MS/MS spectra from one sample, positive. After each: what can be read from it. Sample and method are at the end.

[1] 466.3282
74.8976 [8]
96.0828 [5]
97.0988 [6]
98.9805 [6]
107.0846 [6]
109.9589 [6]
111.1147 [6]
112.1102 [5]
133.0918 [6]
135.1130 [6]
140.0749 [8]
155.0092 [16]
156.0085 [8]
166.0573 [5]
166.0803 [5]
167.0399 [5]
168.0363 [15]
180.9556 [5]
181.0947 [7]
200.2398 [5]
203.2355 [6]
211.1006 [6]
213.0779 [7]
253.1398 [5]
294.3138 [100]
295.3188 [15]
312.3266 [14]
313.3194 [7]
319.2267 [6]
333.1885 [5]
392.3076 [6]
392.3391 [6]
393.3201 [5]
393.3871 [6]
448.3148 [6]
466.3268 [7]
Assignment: Tentatively the lipid LPE O-18:1 (C23H48NO6P, [M+H]+). RT 7.6 min.
Annotated peaks: m/z 466.3268 C23H49NO6P+ precursor | m/z 448.3148 C23H47NO5P+ (loss of H2O) | m/z 319.2267 C20H31O3+ | m/z 312.3266 C20H42NO+ | m/z 294.3138 C20H40N+ | m/z 155.0092 C3H8O5P+ | m/z 107.0846 C8H11+

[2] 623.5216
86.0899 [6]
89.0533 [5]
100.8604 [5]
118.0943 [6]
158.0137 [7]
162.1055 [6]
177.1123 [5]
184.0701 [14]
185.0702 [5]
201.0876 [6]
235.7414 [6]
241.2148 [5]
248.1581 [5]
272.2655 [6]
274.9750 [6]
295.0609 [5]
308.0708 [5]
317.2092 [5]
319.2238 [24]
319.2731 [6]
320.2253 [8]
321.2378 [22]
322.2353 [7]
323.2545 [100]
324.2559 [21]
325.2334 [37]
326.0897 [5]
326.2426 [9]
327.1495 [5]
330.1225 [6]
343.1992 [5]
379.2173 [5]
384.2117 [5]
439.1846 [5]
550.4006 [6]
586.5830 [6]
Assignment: The ion is C36H72NaO6+. A better scan would help confirm this. RT 7.6 min.
Annotated peaks: m/z 321.2378 C18H34NaO3+ | m/z 241.2148 C15H29O2+

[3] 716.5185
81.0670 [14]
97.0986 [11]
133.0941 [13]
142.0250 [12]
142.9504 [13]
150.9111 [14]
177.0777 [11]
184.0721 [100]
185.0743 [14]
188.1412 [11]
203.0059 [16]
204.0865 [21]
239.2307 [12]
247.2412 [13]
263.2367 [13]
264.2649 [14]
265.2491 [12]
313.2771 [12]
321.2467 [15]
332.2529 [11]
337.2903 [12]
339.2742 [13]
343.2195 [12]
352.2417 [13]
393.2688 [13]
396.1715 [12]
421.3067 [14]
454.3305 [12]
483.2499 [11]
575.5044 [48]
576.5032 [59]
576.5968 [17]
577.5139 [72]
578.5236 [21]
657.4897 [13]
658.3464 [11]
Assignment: Best ion formula, uncertain: C39H75NO8P+. Class: Glycerophospholipids. RT 7.7 min.
Annotated peaks: m/z 575.5044 C37H67O4+ | m/z 454.3305 C22H49NO6P+ | m/z 421.3067 C22H46O5P+ | m/z 337.2903 C25H37+ | m/z 263.2367 C18H31O+ | m/z 247.2412 C18H31+ | m/z 204.0865 C8H14NO5+ | m/z 188.1412 C13H18N+ | m/z 142.0250 C2H9NO4P+

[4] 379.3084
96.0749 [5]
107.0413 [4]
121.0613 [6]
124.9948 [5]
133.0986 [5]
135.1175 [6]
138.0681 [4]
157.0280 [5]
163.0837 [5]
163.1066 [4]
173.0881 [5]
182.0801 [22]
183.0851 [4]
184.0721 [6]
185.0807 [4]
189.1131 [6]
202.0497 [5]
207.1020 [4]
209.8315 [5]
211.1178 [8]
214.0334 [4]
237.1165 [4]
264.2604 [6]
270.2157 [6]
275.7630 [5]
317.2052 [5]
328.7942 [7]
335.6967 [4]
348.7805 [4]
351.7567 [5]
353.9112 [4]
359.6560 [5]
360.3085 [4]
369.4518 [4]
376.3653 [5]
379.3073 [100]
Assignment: Best ion formula, uncertain: C24H40N2Na+. A better scan would help confirm this. RT 7.9 min.

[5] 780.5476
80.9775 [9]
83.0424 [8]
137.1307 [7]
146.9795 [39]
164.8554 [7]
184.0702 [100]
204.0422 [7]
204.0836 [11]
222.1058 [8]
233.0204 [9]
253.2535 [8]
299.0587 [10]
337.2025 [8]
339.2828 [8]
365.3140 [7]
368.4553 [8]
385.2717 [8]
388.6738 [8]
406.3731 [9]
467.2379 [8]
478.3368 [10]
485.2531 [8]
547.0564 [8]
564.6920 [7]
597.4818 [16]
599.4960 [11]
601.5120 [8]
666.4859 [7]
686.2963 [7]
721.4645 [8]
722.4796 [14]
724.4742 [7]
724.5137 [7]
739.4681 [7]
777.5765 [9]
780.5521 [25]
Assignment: Best ion formula, uncertain: C44H79NO8P+. RT 7.9 min.

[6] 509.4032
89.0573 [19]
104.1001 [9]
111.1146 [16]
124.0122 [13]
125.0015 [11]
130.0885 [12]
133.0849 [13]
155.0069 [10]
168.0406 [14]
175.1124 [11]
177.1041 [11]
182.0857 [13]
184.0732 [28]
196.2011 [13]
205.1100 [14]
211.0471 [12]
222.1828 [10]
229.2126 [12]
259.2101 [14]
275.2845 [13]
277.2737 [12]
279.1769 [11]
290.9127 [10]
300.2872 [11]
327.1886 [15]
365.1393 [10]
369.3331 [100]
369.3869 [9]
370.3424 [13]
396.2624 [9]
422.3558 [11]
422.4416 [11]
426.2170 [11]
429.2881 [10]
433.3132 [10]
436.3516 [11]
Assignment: Best ion formula, uncertain: C27H57O8+. The call may need more than this one scan. Much of the strong signal is not assigned to this ion. RT 7.9 min.

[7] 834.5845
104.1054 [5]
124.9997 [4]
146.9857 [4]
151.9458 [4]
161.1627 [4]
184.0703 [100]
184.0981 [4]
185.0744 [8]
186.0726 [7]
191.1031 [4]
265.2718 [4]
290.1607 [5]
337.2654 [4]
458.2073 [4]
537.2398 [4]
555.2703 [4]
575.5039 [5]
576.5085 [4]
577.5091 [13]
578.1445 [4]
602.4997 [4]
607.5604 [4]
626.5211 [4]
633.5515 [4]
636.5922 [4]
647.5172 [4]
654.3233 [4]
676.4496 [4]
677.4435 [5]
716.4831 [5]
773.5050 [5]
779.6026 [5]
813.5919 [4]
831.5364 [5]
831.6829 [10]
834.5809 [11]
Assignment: Best ion formula, uncertain: C44H85NO11P+. RT 8.0 min.

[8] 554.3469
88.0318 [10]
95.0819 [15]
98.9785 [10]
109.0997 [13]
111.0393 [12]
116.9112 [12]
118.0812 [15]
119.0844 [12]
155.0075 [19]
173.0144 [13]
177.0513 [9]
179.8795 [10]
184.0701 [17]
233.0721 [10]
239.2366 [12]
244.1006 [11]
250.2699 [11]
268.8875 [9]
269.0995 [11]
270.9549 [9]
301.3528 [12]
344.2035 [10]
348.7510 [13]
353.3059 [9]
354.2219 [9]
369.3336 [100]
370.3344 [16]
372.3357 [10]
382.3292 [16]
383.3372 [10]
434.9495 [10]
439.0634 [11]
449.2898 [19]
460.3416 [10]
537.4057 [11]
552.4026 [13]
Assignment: Tentatively the lipid LPS 20:0 (C26H52NO9P, [M+H]+). A better scan would help confirm this. RT 8.0 min.
Annotated peaks: m/z 449.2898 C26H41O6+ | m/z 382.3292 C23H44NO3+ | m/z 369.3336 C23H45O3+ | m/z 353.3059 C22H41O3+ | m/z 344.2035 C17H30NO6+ | m/z 269.0995 C13H17O6+ | m/z 239.2366 C16H31O+ | m/z 119.0844 C9H11+ | m/z 109.0997 C8H13+

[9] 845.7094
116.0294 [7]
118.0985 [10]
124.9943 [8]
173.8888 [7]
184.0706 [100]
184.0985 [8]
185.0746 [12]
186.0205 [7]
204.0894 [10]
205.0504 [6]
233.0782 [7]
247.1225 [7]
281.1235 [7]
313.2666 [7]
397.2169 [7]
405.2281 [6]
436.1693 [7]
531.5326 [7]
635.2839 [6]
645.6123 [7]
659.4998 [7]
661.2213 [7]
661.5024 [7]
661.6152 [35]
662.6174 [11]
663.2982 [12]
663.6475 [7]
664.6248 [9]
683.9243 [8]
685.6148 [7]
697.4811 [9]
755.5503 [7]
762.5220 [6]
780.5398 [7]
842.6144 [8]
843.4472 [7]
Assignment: Best ion formula, uncertain: C48H98N2O7P+. RT 8.2 min.

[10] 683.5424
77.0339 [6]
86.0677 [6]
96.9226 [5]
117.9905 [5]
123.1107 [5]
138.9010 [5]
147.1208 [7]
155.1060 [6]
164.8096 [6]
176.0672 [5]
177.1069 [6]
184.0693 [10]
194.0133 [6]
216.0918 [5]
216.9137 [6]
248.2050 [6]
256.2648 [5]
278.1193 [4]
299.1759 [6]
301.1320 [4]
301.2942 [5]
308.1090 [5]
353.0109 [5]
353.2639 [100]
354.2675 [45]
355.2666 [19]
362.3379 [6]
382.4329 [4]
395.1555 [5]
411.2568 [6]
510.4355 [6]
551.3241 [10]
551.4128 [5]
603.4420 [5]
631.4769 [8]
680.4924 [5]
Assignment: Best ion formula, uncertain: C38H76NaO8+. A better scan would help confirm this. RT 8.3 min.
Annotated peaks: m/z 353.2639 C19H38NaO4+ | m/z 155.1060 C9H15O2+

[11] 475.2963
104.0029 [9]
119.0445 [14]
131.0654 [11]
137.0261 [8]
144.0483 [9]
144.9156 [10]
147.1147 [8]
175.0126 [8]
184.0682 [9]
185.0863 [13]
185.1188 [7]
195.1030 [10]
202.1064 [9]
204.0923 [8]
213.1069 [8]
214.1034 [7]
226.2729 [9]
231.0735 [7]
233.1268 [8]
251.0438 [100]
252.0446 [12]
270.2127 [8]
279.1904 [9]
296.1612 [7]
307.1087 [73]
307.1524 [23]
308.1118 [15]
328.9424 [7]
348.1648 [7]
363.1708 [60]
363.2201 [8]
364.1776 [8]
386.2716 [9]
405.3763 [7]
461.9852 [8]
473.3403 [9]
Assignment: Best ion formula, uncertain: C28H44O4P+. Class: Organic phosphoric acids and derivatives. RT 8.3 min.
Annotated peaks: m/z 363.1708 C20H28O4P+ | m/z 307.1087 C16H20O4P+ | m/z 251.0438 C12H12O4P+
Chance of each structure for C28H43O4P [M+H]+: CC(C)(C)CC(C)(C)c1ccc(OP(=O)(O)Oc2ccc(C(C)(C)CC(C)(C)C)cc2)cc1: 0.26 | bis(4-octylphenyl) hydrogen phosphate, CCCCCCCCc1ccc(OP(=O)(O)Oc2ccc(CCCCCCCC)cc2)cc1: 0.07 | bis(4-tert-butylphenyl) 2-ethylhexyl phosphate, CCCCC(CC)COP(=O)(Oc1ccc(C(C)(C)C)cc1)Oc1ccc(C(C)(C)C)cc1: 0.06 | bis(2,4-ditert-butylphenyl) hydrogen phosphate, CC(C)(C)c1ccc(OP(=O)(O)Oc2ccc(C(C)(C)C)cc2C(C)(C)C)c(C(C)(C)C)c1: 0.05 | not listed: 0.56

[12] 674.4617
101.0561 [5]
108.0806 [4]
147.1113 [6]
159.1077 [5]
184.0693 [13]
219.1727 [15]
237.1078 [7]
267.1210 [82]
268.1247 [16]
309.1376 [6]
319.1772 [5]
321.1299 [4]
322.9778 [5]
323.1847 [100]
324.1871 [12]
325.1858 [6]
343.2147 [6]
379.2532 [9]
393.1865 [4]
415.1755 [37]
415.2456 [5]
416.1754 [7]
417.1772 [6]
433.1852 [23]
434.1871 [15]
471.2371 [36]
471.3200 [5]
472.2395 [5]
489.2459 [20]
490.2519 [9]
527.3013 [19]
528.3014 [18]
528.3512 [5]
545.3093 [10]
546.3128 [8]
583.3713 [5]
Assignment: [M+NH4]+ of C39H60O8, probably CC(C)(C)c1cc(CCC(=O)OCC(CO)(CO)COC(=O)CCc2cc(C(C)(C)C)c(O)c(C(C)(C)C)c2)cc(C(C)(C)C)c1O. RT 8.5 min.
Annotated peaks: m/z 545.3093 C31H45O8+ | m/z 528.3512 C28H50NO8+ | m/z 489.2459 C27H37O8+ | m/z 433.1852 C23H29O8+ | m/z 415.2456 C25H35O5+ | m/z 393.1865 C21H29O7+ | m/z 325.1858 C14H29O8+ | m/z 323.1847 C18H27O5+ | m/z 321.1299 C17H21O6+ | m/z 267.1210 C14H19O5+ | m/z 219.1727 C15H23O+ (*Cc1cc(C(C)(C)C)c(O)c(C(C)(C)C)c1)
Chance of each structure for C39H60O8 [M+NH4]+: CC(C)(C)c1cc(CCC(=O)OCC(CO)(CO)COC(=O)CCc2cc(C(C)(C)C)c(O)c(C(C)(C)C)c2)cc(C(C)(C)C)c1O: 0.76 | not listed: 0.24

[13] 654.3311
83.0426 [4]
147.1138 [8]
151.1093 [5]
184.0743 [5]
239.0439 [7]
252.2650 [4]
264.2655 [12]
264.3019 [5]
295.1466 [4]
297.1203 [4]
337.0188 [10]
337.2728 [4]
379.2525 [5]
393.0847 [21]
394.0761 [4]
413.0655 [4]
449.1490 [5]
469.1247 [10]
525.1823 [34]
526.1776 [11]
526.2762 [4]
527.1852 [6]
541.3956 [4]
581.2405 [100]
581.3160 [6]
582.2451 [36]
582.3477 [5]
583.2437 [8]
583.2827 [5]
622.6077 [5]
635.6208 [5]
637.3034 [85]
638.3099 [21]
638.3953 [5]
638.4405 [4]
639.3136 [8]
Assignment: Best ion formula, uncertain: C33H54NO8P2+. The call may need more than this one scan. RT 8.6 min.
Annotated peaks: m/z 637.3034 C33H51O8P2+ (loss of NH3) | m/z 582.3477 C31H54NO5P2+ (loss of C2O3) | m/z 581.3160 C31H51O6P2+ (loss of C2H3NO2) | m/z 581.2405 C29H43O8P2+ (loss of C4H11N) | m/z 526.1776 C24H34NO8P2+ | m/z 525.1823 C25H35O8P2+ | m/z 449.1490 C19H31O8P2+ | m/z 393.0847 C15H23O8P2+ | m/z 264.2655 C18H34N+
Chance of each structure for C33H50O8P2 [M+NH4]+: CC(C)(C)c1ccc(OP2(=O)OCC3(CO2)COP(=O)(Oc2ccc(C(C)(C)C)cc2C(C)(C)C)OC3)c(C(C)(C)C)c1: 0.34 | not listed: 0.66

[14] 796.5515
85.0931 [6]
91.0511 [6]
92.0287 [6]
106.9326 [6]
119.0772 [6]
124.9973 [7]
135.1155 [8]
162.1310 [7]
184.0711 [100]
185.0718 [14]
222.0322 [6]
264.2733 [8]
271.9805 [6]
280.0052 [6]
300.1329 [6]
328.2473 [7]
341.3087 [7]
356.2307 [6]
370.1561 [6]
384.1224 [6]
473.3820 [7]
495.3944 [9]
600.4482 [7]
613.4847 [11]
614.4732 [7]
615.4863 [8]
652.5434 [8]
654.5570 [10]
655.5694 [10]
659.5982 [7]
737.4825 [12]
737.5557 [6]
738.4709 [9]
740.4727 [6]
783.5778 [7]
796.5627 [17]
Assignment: Best ion formula, uncertain: C44H79NO9P+. RT 8.8 min.
Annotated peaks: m/z 738.4709 C40H69NO9P+ (loss of C4H10) | m/z 659.5982 C43H79O4+ | m/z 655.5694 C43H75O4+ | m/z 495.3944 C30H56O3P+ | m/z 473.3820 C27H53O6+ | m/z 328.2473 C18H34NO4+ | m/z 300.1329 C14H23NO4P+ | m/z 135.1155 C10H15+

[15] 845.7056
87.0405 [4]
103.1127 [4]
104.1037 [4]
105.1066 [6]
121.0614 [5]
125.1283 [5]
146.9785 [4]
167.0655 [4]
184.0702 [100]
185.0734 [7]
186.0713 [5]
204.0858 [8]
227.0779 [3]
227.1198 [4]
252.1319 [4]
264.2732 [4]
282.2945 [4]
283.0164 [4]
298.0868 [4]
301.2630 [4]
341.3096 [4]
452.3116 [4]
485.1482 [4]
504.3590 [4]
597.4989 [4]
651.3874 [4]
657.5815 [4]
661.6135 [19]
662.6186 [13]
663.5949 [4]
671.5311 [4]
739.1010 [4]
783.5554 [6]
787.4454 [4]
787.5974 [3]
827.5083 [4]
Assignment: Best ion formula, uncertain: C48H98N2O7P+. A better scan would help confirm this. RT 8.9 min.

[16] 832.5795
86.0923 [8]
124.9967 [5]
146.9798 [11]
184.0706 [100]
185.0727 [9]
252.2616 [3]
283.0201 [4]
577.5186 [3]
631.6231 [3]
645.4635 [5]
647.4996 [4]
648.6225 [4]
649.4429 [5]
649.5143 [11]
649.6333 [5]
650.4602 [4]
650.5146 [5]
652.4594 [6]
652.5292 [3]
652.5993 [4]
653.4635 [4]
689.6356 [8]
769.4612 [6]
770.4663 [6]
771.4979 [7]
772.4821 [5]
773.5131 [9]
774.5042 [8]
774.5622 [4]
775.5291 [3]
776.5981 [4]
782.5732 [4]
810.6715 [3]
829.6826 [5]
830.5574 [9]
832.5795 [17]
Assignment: Best ion formula, uncertain: C48H83NO8P+. A better scan would help confirm this. RT 9.1 min.

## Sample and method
Study organism: Homo sapiens
Instrument: maXis
Preparation in this study: Sputum-derived communities cultured in tubes, sectioned by depth, extracted with solvent; LC-MS/MS on a Bruker maXis.
Treatment: tobramycin
Material: sputum culture section
Data set: 3D WinCF Tubes
Repository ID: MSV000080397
